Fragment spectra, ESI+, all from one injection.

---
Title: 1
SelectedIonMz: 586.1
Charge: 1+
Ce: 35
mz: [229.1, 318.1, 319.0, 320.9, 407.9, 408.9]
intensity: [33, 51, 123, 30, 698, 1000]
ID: Likely inorganic or metal-containing ion. Estimated probability 0.65. Eluted at 609 s.

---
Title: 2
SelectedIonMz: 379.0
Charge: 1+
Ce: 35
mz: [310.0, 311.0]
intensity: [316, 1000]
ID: Likely inorganic or metal-containing ion. A better scan would help confirm this. Estimated probability 0.78. Eluted at 619 s.

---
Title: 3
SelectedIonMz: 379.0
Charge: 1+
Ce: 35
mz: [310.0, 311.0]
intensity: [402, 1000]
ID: Likely inorganic or metal-containing ion. A better scan would help confirm this. Estimated probability 0.78. Eluted at 621 s.

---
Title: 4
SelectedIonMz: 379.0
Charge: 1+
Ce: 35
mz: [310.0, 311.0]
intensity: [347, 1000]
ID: Likely inorganic or metal-containing ion. A better scan would help confirm this. Estimated probability 0.78. Eluted at 626 s.

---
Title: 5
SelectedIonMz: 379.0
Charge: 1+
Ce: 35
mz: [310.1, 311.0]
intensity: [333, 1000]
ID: Likely inorganic or metal-containing ion. A better scan would help confirm this. Estimated probability 0.78. Eluted at 628 s.

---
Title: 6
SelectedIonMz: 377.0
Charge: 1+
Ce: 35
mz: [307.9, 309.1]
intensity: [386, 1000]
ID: Likely inorganic or metal-containing ion. A better scan would help confirm this. Estimated probability 0.78. Eluted at 629 s.

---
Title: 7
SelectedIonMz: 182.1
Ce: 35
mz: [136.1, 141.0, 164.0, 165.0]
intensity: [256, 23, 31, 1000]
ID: The ion is C9H12NO3+. A better scan would help confirm this. Eluted at 630 s.

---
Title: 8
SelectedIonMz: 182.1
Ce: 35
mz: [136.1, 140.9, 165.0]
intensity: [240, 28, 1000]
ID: The ion is C9H12NO3+. A better scan would help confirm this. The spectrum may be mixed. Eluted at 631 s.

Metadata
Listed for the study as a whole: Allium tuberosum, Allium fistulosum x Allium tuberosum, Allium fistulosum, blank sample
MS platform: LTQ-FT (Thermo Fisher Scientific)
Sample: organism: Allium fistulosum; tissue: leaf; cultivar: Nissatonegi
Dataset: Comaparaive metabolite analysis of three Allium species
